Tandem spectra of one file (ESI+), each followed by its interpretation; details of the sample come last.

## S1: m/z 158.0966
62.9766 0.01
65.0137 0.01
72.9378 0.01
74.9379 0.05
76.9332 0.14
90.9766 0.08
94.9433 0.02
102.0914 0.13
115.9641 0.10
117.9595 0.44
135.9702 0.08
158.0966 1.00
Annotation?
Reads as inorganic or metal-containing ion. tR 9.1 min.

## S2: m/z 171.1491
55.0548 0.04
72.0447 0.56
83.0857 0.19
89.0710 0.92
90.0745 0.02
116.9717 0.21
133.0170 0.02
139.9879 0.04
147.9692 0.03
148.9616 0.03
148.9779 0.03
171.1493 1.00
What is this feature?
Tentatively 3-Cyclohexyl-1,1-dimethylurea, CN(C)C(=O)NC1CCCCC1 (C9H18N2O, [M+H]+). tR 9.2 min.
Annotated peaks: 55.0548 C4H7+; 72.0447 C3H6NO+ (C6H13N lost); 83.0857 C6H11+ (C3H8N2O lost); 89.0710 C3H9N2O+ (C6H10 lost); 171.1493 precursor
Candidates for C9H18N2O [M+H]+, with the chance of each: 58% 3-Cyclohexyl-1,1-dimethylurea, CN(C)C(=O)NC1CCCCC1; 42% none of these

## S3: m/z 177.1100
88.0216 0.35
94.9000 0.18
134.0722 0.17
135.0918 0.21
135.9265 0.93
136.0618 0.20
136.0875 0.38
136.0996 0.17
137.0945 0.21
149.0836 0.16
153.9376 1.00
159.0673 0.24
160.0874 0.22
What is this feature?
No annotation. tR 9.2 min.

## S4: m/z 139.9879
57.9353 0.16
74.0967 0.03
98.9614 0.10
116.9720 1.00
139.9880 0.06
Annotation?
Reads as nickel adduct ion (NiC4H6N2+). tR 9.2 min.

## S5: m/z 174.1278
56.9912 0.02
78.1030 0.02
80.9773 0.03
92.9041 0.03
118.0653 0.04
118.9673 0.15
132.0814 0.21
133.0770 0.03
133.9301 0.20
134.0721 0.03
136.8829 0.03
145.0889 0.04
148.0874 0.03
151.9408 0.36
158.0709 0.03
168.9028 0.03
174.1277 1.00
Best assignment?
The ion is C12H16N+. This scan alone may not settle the call. tR 9.2 min.

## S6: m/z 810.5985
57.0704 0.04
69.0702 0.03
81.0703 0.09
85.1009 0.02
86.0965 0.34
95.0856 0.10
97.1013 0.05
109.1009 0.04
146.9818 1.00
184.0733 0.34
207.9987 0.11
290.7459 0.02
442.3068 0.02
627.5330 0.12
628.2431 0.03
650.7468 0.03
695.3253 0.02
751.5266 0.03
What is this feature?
Tentative composition C46H85NO8P+. This scan alone may not settle the call. tR 9.2 min.

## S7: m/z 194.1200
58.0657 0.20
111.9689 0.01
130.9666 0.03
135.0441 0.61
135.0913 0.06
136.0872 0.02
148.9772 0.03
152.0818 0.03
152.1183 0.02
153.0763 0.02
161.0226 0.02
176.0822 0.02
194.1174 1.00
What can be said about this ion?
C11H16NO2+; most likely C11H15NO2 as [M+H]+. No structure assigned. tR 9.2 min.
Annotated peaks: 58.0657 C3H8N+; 135.0441 C8H7O2+ (C3H9N lost); 194.1174 precursor

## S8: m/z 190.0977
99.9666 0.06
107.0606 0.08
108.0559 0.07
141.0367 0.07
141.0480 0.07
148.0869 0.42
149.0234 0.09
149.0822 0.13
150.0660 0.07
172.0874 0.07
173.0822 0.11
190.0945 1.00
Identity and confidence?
Mass differences fit H2O to 172.0874, C2H2O to 148.0869. Small ions: 172.0874 C10H10N3+, 149.0822 C7H9N4+, 148.0869 C8H10N3+, 108.0559 C5H6N3+, 107.0606 C6H7N2+. tR 9.3 min.

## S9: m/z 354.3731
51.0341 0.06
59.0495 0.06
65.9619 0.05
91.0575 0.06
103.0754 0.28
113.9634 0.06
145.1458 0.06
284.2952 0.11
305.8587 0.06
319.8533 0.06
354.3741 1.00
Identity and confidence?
The ion is C23H48NO+. This scan alone may not settle the call. tR 9.3 min.

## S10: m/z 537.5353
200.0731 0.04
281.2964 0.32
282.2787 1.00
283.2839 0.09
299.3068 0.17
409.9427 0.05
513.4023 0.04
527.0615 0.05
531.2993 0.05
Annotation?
[M+H]+ of C34H68N2O2; a weak lead is N-[2-(hexadecanoylamino)ethyl]hexadecanamide, CCCCCCCCCCCCCCCC(=O)NCCNC(=O)CCCCCCCCCCCCCCC or something close to it. tR 9.3 min.
Annotated peaks: 281.2964 C18H37N2+; 282.2787 C18H36NO+; 299.3068 C18H39N2O+
Candidates for C34H68N2O2 [M+H]+, with the chance of each: 67% N-[2-(hexadecanoylamino)ethyl]hexadecanamide, CCCCCCCCCCCCCCCC(=O)NCCNC(=O)CCCCCCCCCCCCCCC; 33% none of these

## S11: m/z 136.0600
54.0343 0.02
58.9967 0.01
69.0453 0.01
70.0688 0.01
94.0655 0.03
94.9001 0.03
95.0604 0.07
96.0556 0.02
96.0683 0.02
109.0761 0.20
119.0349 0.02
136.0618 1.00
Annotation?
Small ions: 69.0453 C3H5N2+. tR 9.3 min.

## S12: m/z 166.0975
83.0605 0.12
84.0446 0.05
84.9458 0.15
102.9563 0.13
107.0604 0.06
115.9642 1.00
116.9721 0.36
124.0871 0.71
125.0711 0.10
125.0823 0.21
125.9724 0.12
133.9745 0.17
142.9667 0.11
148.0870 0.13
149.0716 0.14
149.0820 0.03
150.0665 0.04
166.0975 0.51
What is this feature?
The ion is C8H12N3O+. This scan alone may not settle the call. tR 9.4 min.

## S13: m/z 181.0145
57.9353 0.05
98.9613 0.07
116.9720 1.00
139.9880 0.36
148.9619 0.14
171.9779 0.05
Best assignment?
Reads as inorganic or metal-containing ion. tR 9.4 min.

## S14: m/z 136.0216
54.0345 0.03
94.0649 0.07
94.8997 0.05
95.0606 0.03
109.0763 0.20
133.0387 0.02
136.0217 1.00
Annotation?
No confident match or formula. tR 9.4 min.

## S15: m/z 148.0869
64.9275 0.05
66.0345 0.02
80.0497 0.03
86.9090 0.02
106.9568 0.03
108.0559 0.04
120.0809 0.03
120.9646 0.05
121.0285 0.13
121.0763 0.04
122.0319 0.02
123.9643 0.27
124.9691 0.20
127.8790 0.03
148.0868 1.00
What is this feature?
C8H10N3+; most likely C8H9N3 as [M+H]+. No structure assigned. tR 9.5 min.

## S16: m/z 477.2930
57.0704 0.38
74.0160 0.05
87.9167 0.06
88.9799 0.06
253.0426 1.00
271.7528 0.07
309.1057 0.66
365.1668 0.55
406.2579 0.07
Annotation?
Tentative composition C28H43FO3P+. tR 9.5 min.
Annotated peaks: 57.0704 C4H9+; 253.0426 C12H11FO3P+; 309.1057 C16H19FO3P+; 365.1668 C20H27FO3P+
Candidates for C28H42FO3P [M+H]+, with the chance of each: 49% CC(C)(C)c1ccc(OP(=O)(F)Oc2ccc(C(C)(C)C)cc2C(C)(C)C)c(C(C)(C)C)c1; 51% none of these

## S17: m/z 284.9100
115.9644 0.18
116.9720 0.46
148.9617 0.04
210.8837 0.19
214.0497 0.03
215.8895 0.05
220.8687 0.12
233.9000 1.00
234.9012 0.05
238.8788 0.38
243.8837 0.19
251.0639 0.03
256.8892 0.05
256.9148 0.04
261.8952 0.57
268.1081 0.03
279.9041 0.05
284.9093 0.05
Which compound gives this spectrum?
Reads as inorganic or metal-containing ion. tR 9.5 min.

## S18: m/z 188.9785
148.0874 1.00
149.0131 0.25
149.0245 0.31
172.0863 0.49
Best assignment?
Reads as siloxane background ion. This scan alone may not settle the call. tR 9.5 min.

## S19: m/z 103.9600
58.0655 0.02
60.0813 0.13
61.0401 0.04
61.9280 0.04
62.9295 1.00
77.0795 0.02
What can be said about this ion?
Reads as inorganic or metal-containing ion. This scan alone may not settle the call. tR 9.5 min.

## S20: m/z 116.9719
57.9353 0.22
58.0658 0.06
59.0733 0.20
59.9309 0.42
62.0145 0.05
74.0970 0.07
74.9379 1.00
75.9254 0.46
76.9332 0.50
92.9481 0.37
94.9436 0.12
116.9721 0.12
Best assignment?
Reads as inorganic or metal-containing ion. tR 9.5 min.

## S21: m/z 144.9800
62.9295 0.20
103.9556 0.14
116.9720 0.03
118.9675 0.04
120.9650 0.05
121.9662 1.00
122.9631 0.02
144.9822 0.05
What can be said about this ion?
Reads as inorganic or metal-containing ion. tR 9.5 min.

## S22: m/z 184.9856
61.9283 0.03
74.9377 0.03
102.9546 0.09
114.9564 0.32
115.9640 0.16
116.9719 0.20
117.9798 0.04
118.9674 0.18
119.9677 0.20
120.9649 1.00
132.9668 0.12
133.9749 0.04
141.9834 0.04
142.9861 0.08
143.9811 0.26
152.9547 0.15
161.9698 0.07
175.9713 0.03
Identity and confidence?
Reads as inorganic or metal-containing ion. tR 9.5 min.

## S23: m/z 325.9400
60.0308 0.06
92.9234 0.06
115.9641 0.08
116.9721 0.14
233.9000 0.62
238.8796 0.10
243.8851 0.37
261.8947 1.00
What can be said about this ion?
Reads as inorganic or metal-containing ion. tR 9.6 min.

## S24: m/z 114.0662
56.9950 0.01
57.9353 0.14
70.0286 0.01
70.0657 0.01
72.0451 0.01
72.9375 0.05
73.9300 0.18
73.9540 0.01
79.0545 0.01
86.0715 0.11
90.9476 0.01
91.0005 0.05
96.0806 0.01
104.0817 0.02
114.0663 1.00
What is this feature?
Tentative composition C4H8N3O+. tR 9.6 min.

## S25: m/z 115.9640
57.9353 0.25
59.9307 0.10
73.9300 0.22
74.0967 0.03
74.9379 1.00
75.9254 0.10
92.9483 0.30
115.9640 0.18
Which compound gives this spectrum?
Reads as inorganic or metal-containing ion. tR 9.6 min.

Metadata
Organism: Mus musculus
Mass spectrometer: Q Exactive
Preparation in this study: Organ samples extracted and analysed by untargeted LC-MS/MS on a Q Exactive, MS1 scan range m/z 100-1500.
Sample: sex: female
Dataset: ABX 3D Mouse Plates 22-28
Keywords: 3DMouse
